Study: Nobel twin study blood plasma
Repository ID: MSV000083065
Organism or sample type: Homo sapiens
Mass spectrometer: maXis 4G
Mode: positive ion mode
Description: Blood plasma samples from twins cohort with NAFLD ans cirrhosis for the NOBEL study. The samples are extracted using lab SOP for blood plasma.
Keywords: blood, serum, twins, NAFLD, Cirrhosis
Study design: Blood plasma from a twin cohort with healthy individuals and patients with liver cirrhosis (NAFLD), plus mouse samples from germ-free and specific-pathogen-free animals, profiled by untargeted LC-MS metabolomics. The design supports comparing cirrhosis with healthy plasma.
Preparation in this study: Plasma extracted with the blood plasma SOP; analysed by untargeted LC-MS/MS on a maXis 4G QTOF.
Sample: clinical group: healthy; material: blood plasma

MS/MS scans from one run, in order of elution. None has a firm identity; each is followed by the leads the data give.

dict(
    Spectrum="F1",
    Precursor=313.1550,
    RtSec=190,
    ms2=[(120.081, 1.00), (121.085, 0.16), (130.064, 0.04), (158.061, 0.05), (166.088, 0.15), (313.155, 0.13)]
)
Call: Tentatively Phe-Phe, NC(Cc1ccccc1)C(=O)NC(Cc1ccccc1)C(=O)O or a related isomer (C18H20N2O3, [M+H]+). Class: Carboxylic acids and derivatives. This scan alone may not settle the call. Estimated probability 0.54.
Candidates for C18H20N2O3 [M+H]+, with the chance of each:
Phe-Phe, NC(Cc1ccccc1)C(=O)NC(Cc1ccccc1)C(=O)O 0.54
none of these 0.46
Assigned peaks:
313.155 C18H21N2O3+ (precursor)
158.061 C10H8NO+
130.064 C9H8N+
120.081 C8H10N+

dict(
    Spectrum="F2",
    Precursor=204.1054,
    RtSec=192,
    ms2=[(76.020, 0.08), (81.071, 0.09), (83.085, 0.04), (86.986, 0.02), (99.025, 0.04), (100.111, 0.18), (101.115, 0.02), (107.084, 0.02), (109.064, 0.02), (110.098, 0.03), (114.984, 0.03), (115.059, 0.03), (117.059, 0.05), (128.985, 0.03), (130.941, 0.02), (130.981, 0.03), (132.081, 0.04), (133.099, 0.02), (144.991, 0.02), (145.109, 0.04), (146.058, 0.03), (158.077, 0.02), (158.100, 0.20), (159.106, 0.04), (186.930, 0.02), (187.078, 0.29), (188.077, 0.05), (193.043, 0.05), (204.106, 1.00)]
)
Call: C9H18NO2S+; most likely C9H17NO2S as [M+H]+. No structure assigned. Class: Carboxylic acids and derivatives. This scan alone may not settle the call. Estimated probability 0.93.
Candidates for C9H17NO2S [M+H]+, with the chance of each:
2-pentyl-1,3-thiazolidine-4-carboxylic acid, CCCCCC1NC(C(=O)O)CS1 0.24
2-pentan-2-yl-1,3-thiazolidine-4-carboxylic acid, CCCC(C)C1NC(C(=O)O)CS1 0.11
CC(C)CCC1NC(C(=O)O)CS1 (in silico) 0.03
none of these 0.62
Assigned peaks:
204.106 C9H18NO2S+ (precursor)
187.078 C9H15O2S+
158.100 C8H16NS+
132.081 C9H10N+
109.064 C7H9O+
100.111 C6H14N+
99.025 C5H7S+
83.085 C6H11+
81.071 C6H9+

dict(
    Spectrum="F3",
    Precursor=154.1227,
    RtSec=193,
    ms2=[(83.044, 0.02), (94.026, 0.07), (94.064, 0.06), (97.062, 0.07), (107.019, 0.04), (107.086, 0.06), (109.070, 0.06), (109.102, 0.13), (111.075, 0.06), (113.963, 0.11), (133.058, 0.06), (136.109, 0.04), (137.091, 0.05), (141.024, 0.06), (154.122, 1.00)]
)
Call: Ion formula C9H16NO+; adduct and structure open.

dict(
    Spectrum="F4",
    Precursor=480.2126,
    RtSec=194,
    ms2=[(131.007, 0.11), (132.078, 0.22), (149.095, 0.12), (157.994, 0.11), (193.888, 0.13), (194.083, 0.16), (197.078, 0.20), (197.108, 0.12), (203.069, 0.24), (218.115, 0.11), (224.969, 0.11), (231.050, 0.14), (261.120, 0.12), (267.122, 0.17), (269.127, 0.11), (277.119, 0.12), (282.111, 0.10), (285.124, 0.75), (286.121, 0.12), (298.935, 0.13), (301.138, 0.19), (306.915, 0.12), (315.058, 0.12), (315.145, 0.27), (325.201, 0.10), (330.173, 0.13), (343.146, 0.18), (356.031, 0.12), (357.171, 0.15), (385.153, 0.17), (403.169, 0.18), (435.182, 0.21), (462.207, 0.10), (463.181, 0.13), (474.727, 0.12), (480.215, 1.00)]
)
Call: Tentative composition C26H30N3O6+.

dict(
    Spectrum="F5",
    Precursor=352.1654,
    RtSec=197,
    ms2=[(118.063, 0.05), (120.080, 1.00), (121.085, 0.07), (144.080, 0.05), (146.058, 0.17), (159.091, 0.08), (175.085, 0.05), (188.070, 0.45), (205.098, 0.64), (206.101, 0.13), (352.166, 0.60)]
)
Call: Likely H-phe-trp-oh, NC(Cc1ccccc1)C(=O)NC(Cc1c[nH]c2ccccc12)C(=O)O or a close isomer (C20H21N3O3, [M+H]+). Class: Carboxylic acids and derivatives. This scan alone may not settle the call. Estimated probability 0.82.
Candidates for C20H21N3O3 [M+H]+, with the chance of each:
H-phe-trp-oh, NC(Cc1ccccc1)C(=O)NC(Cc1c[nH]c2ccccc12)C(=O)O 0.82
none of these 0.18
Assigned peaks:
352.166 C20H22N3O3+ (precursor)
188.070 C11H10NO2+
159.091 C10H11N2+
120.080 C8H10N+

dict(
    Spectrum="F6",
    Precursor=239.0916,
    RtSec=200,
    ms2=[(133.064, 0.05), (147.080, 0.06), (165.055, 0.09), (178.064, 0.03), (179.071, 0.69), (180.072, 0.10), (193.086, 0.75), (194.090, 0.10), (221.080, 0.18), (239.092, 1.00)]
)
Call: C12H15O5+; most likely C12H14O5 as [M+H]+. No structure assigned. Estimated probability 0.79.
Candidates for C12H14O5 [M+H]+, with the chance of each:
3-carboxy-4-methyl-5-propylene-2-furanpropanoic acid, CC=Cc1oc(CCC(=O)O)c(C(=O)O)c1C 0.32
3,4-dimethyl-5-carboxyethyl-2-furanacrylic acid, Cc1c(C=CC(=O)O)oc(CCC(=O)O)c1C 0.05
none of these 0.63
Assigned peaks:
239.092 C12H15O5+ (precursor)
221.080 C12H13O4+
193.086 C11H13O3+
179.071 C10H11O3+
165.055 C9H9O3+
147.080 C10H11O+
133.064 C9H9O+

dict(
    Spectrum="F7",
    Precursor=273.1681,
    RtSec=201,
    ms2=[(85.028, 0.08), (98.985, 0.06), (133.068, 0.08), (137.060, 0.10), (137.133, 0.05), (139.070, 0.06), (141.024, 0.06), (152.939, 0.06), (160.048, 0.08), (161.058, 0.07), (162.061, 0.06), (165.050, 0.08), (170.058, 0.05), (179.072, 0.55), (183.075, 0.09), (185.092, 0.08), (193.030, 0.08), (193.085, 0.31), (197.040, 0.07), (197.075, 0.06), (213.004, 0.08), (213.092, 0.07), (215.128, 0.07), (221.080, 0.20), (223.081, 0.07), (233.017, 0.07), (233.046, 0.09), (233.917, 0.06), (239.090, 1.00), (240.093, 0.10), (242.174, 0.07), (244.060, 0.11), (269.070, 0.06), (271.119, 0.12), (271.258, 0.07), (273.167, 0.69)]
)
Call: Fragments with one fitting formula: 137.133 C10H17+, 85.028 C4H5O2+. Formula: undetermined. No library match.

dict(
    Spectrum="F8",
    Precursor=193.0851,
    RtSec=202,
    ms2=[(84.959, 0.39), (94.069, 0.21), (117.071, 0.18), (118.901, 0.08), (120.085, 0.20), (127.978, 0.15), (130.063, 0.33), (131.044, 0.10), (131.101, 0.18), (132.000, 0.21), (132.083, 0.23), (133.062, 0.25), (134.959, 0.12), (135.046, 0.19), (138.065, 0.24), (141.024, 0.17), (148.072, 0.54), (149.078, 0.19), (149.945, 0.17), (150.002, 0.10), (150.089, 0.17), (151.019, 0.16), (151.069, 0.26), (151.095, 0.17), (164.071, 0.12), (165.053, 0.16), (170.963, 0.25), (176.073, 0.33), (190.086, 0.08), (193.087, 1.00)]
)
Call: Tentative composition C11H13O3+. This scan alone may not settle the call. Some main peaks are unassigned, so the spectrum may be mixed.

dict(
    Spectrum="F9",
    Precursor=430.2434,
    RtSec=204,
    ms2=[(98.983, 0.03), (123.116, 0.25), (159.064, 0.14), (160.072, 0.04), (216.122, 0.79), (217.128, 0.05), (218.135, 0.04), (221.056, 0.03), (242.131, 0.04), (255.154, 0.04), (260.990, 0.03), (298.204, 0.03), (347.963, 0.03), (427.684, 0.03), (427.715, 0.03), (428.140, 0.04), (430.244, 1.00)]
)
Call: Tentative composition C21H36NO8+. Estimated probability 0.59.
Assigned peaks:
430.244 C21H36NO8+ (precursor)
216.122 C10H18NO4+
159.064 C7H11O4+
123.116 C9H15+

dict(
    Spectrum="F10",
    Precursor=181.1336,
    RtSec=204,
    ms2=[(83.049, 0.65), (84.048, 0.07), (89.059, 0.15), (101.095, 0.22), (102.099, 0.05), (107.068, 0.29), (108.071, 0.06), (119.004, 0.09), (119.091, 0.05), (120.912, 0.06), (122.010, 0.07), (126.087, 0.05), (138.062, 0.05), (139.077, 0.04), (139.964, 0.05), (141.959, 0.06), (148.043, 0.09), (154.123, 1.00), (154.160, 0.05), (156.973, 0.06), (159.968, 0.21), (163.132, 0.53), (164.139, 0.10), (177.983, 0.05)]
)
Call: C10H17N2O+; most likely C10H16N2O as [M+H]+. No structure assigned. Estimated probability 0.73.
Assigned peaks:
154.123 C9H16NO+
83.049 C5H7O+

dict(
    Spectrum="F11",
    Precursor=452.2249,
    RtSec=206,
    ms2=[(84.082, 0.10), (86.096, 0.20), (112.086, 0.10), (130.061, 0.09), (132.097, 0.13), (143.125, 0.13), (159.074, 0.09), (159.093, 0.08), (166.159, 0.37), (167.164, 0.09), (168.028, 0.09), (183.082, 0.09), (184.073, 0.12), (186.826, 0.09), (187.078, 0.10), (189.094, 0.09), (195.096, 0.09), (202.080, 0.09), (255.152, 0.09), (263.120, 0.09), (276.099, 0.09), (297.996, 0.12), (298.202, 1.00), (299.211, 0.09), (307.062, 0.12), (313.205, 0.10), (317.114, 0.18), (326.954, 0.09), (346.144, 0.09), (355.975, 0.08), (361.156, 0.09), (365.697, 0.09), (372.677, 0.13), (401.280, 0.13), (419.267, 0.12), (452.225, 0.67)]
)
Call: Tentative composition C21H35NNaO8+. This ion alone may not settle the call. Estimated probability 0.77.
Assigned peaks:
452.225 C21H35NNaO8+ (precursor)
298.202 C16H28NO4+
184.073 C10H11NNaO+
168.028 C7H6NO4+
166.159 C11H20N+
86.096 C5H12N+

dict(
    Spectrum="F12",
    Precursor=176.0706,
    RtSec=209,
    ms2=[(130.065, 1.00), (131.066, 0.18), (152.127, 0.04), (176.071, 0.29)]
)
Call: C10H10NO2+; most likely C10H9NO2 as [M+H]+. No structure assigned. This scan alone may not settle the call. Estimated probability 0.91.
Candidates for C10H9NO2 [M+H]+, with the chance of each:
Indole-3-acetic acid, O=C(O)Cc1c[nH]c2ccccc12 0.14
2-(1H-isoindol-1-yl)acetic acid, O=C(O)CC1N=Cc2ccccc21 0.03
1H-indol-3-ylmethyl formate, O=COCc1c[nH]c2ccccc12 0.03
none of these 0.80
Assigned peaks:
176.071 C10H10NO2+ (precursor)
130.065 C9H8N+

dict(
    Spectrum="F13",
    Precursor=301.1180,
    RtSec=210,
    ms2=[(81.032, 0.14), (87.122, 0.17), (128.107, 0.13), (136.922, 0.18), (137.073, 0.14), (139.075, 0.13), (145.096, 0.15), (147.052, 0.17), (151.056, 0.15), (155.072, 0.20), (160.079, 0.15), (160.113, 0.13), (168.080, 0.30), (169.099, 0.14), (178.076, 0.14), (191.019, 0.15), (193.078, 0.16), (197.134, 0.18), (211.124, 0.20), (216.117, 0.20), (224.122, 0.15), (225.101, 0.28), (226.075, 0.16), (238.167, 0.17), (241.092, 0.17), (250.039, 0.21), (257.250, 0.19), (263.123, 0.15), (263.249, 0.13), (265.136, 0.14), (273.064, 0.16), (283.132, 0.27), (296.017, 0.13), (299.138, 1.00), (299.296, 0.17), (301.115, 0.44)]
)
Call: Ion formula C16H17N2O4+; adduct and structure open. This scan alone may not settle the call. Some main peaks are unassigned, so the spectrum may be mixed.

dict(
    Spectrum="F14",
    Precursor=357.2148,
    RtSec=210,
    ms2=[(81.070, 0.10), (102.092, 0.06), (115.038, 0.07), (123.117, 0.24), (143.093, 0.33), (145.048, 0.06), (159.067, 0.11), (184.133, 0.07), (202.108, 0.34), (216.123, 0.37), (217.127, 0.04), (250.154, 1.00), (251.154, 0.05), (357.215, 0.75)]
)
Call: Fragments with one fitting formula: 143.093 C5H11N4O+, 123.117 C9H15+, 115.038 C5H7O3+, 81.070 C6H9+. Formula: undetermined. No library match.

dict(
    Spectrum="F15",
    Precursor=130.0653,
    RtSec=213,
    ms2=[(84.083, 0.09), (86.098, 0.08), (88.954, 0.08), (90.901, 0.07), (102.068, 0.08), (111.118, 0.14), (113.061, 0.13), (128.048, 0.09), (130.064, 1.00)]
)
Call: Tentative composition C9H8N+. This scan alone may not settle the call.

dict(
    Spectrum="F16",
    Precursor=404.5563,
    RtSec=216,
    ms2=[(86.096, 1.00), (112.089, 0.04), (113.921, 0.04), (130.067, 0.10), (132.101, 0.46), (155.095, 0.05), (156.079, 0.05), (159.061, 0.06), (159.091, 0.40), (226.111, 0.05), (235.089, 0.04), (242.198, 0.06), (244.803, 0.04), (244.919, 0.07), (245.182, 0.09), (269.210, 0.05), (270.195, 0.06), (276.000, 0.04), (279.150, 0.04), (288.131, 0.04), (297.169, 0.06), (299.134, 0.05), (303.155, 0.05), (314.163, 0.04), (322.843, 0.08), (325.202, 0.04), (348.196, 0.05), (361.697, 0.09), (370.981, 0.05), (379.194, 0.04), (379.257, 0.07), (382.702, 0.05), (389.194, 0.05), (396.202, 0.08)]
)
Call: Fragments with one fitting formula: 159.091 C10H11N2+, 86.096 C5H12N+. Formula: undetermined. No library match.
